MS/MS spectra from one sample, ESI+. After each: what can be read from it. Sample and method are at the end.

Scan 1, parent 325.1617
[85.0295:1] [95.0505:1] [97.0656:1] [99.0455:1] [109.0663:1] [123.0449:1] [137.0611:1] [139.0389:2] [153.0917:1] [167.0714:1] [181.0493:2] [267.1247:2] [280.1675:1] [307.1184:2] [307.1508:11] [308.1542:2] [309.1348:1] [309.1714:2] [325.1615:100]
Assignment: Likely formula C15H26O6 ([M+Na]+, ion C15H26NaO6+). RT 1.7 min.

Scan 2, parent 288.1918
[86.0605:6](C4H8NO+) [95.0495:4] [111.0443:15](C6H7O2+ (C7H19N3O2 lost)) [113.0712:35](C5H9N2O+ (C8H17NO3 lost)) [115.0868:5](C5H11N2O+ (C8H15NO3 lost)) [123.0442:59](C7H7O2+ (C6H19N3O2 lost)) [124.0463:3] [127.0391:5](C6H7O3+ (C7H19N3O lost)) [135.0441:53](C8H7O2+ (C5H19N3O2 lost)) [136.0474:5] [139.0389:44](C7H7O3+ (C6H19N3O lost)) [140.1069:19](C8H14NO+ (C5H12N2O3 lost)) [149.0233:8](C8H5O3+ (C5H21N3O lost)) [151.0389:22](C8H7O3+ (C5H19N3O lost)) [159.0763:4] [163.0388:15] [182.1539:12](C11H20NO+ (C2H6N2O3 lost)) [225.1595:84](C12H21N2O2+ (CH5NO2 lost)) [226.1631:13] [227.1757:7](C12H23N2O2+ (CH3NO2 lost)) [228.1591:3] [231.0652:6] [253.1545:18](C13H21N2O3+ (H2O + NH3 lost)) [254.1365:8] [259.0598:8] [261.0746:5] [271.0602:4] [271.1649:100](C13H23N2O4+ (NH3 lost)) [272.1682:19] [288.1913:7](C13H26N3O4+ precursor)
Assignment: Likely formula C13H25N3O4 ([M+H]+, ion C13H26N3O4+). RT 1.7 min.
Candidates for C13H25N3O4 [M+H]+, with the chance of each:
Citrulline-C7:0, CCCCCCC(=O)NC(CCCNC(N)=O)C(=O)O (in silico): 10%
other: 90%

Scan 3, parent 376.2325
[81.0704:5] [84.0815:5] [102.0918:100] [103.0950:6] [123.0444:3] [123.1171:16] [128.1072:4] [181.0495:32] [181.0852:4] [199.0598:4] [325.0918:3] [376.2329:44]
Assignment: Small ions: 123.1171 C9H15+, 102.0918 C5H12NO+. No confident formula. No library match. RT 1.6 min.

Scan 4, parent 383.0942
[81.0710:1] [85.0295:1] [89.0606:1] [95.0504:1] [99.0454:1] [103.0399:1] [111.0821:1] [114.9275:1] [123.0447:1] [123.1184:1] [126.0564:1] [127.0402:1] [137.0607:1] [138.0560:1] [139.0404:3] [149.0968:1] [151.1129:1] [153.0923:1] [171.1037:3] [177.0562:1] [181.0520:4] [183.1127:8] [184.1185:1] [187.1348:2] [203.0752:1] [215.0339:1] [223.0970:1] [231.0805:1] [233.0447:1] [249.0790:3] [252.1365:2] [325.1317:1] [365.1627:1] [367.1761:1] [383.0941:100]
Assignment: The ion is C15H20NaO10+. This scan alone may not settle the call. RT 1.6 min.

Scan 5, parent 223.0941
[81.0705:1](C6H9+ (C4H7NaO4 lost)) [83.0498:1](C5H7O+ (C5H9NaO3 lost)) [93.0704:1](C7H9+ (C3H7NaO4 lost)) [95.0496:2](C6H7O+ (C4H9NaO3 lost)) [95.0861:1](C7H11+ (C3H5NaO4 lost)) [97.0653:1](C6H9O+ (C4H7NaO3 lost)) [99.0444:2](C5H7O2+ (C5H9NaO2 lost)) [105.0702:1](C8H9+ (C2H7NaO4 lost)) [107.0859:2](C8H11+ (C2H5NaO4 lost)) [109.0651:1](C7H9O+ (C3H7NaO3 lost)) [111.0807:1](C7H11O+ (C3H5NaO3 lost)) [115.0394:1](C5H7O3+ (C5H9NaO lost)) [119.0857:1](C9H11+ (CH5NaO4 lost)) [121.0650:1](C8H9O+ (C2H7NaO3 lost)) [121.1014:1] [123.0806:2] [125.0961:1] [131.0854:1](C10H11+ (H5NaO4 lost)) [135.0803:1] [137.0605:1](C8H9O2+ (C2H7NaO2 lost)) [137.0960:1](C9H13O+ (CH3NaO3 lost)) [147.0804:1](C10H11O+ (H5NaO3 lost)) [147.1169:1] [149.0961:2] [161.0957:1] [163.0760:1](C10H11O2+ (H5NaO2 lost)) [165.0911:1](C10H13O2+ (H3NaO2 lost)) [177.0908:1] [189.1271:1] [199.0640:1] [205.0839:2](C10H14NaO3+ (H2O lost)) [205.1225:1] [207.1000:2] [207.1379:1] [217.0752:1] [223.0941:100](C10H16NaO4+ precursor)
Assignment: Likely formula C10H16O4 ([M+Na]+, ion C10H16NaO4+). RT 1.6 min.

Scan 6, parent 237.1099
[79.0548:9](C6H7+ (C5H11NaO4 lost)) [81.0705:10](C6H9+ (C5H9NaO4 lost)) [83.0497:9](C5H7O+ (C6H11NaO3 lost)) [93.0712:7] [95.0495:18](C6H7O+ (C5H11NaO3 lost)) [95.0859:7](C7H11+ (C4H7NaO4 lost)) [97.0662:8] [99.0445:21](C5H7O2+ (C6H11NaO2 lost)) [102.0918:18] [105.0348:7] [105.0704:9](C8H9+ (C3H9NaO4 lost)) [107.0858:13](C8H11+ (C3H7NaO4 lost)) [109.0649:16](C7H9O+ (C4H9NaO3 lost)) [111.0807:10](C7H11O+ (C4H7NaO3 lost)) [119.0872:7] [121.0651:10](C8H9O+ (C3H9NaO3 lost)) [123.0804:9] [125.0599:10](C7H9O2+ (C4H9NaO2 lost)) [131.0858:8](C10H11+ (CH7NaO4 lost)) [133.1029:8] [135.0804:12] [149.0962:11] [159.0825:10] [161.0601:8] [161.0959:13](C11H13O+ (H5NaO3 lost)) [163.0751:15](C10H11O2+ (CH7NaO2 lost)) [173.0961:10] [177.0912:14](C11H13O2+ (H5NaO2 lost)) [179.0707:9] [179.1065:13](C11H15O2+ (H3NaO2 lost)) [191.1065:10] [193.0496:14] [193.0876:11] [219.1016:11] [221.1166:23] [237.1099:100](C11H18NaO4+ precursor)
Assignment: Likely formula C11H18O4 ([M+Na]+, ion C11H18NaO4+). This scan alone may not settle the call. RT 1.7 min.

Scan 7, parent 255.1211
[81.0706:4](C6H9+ (C5H11NaO5 lost)) [93.0703:4](C7H9+ (C4H11NaO5 lost)) [95.0495:8](C6H7O+ (C5H13NaO4 lost)) [95.0859:4](C7H11+ (C4H9NaO5 lost)) [97.0653:5](C6H9O+ (C5H11NaO4 lost)) [99.0444:10](C5H7O2+ (C6H13NaO3 lost)) [107.0857:4](C8H11+ (C3H9NaO5 lost)) [109.0651:10](C7H9O+ (C4H11NaO4 lost)) [111.0446:3](C6H7O2+ (C5H13NaO3 lost)) [111.0806:7](C7H11O+ (C4H9NaO4 lost)) [123.0806:7] [125.0599:4](C7H9O2+ (C4H11NaO3 lost)) [135.0806:6] [137.0598:4](C8H9O2+ (C3H11NaO3 lost)) [139.0753:4](C8H11O2+ (C3H9NaO3 lost)) [149.0960:4] [151.0754:4](C9H11O2+ (C2H9NaO3 lost)) [153.0910:4](C9H13O2+ (C2H7NaO3 lost)) [165.0897:6](C8H14NaO2+ (C3H6O3 lost)) [169.0863:4](C9H13O3+ (C2H7NaO2 lost)) [177.0910:6](C11H13O2+ (H7NaO3 lost)) [179.1064:4](C11H15O2+ (H5NaO3 lost)) [181.0851:4](C10H13O3+ (CH7NaO2 lost)) [183.0993:9](C8H16NaO3+ (C3H4O2 lost)) [191.1062:4] [193.0861:3] [193.1214:5] [195.1017:4](C11H15O3+ (H5NaO2 lost)) [209.1167:3] [219.1017:4] [221.1204:3] [225.1096:15](C10H18NaO4+ (CH2O lost)) [237.0748:3] [237.1108:9](C11H18NaO4+ (H2O lost)) [239.1261:4] [255.1201:100](C11H20NaO5+ precursor)
Assignment: Best ion formula, uncertain: C11H20NaO5+. Another ion of the same compound would help confirm this. RT 1.7 min.

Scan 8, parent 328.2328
[85.0402:10] [89.0602:85](C4H9O2+) [90.0644:5] [116.0708:15] [123.0455:5] [133.0860:72](C6H13O3+ (C8H21NO4 lost)) [134.0894:5] [137.0709:6] [139.0389:4](C7H7O3+ (C7H27NO4 lost)) [177.1122:27](C8H17O4+ (C6H17NO3 lost)) [182.0924:8] [195.1229:5](C8H19O5+ (C6H15NO2 lost)) [197.1314:3] [200.1029:41] [215.1422:4] [239.1525:4] [242.0374:3] [257.0736:3] [283.1314:3] [283.1750:100](C12H27O7+ (C2H7N lost)) [284.1783:20] [285.1800:4] [312.1915:10] [328.2348:7](C14H34NO7+ precursor)
Assignment: Likely formula C14H30O7 ([M+NH4]+, ion C14H34NO7+). Class: Organooxygen compounds. This scan alone may not settle the call. RT 1.6 min.
Candidates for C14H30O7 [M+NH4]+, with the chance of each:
CCOCCOCCOCCOCCOCCOCCO: 31%
CCC(O)COCCOCCOCCOCCOCCO: 3%
other: 66%

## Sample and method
Listed for the study as a whole: Homo sapiens, environmental samples
Instrument: Orbitrap (Q-Exactive)
Study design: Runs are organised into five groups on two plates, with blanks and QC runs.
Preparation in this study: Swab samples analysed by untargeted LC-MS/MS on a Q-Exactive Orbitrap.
Material: swab
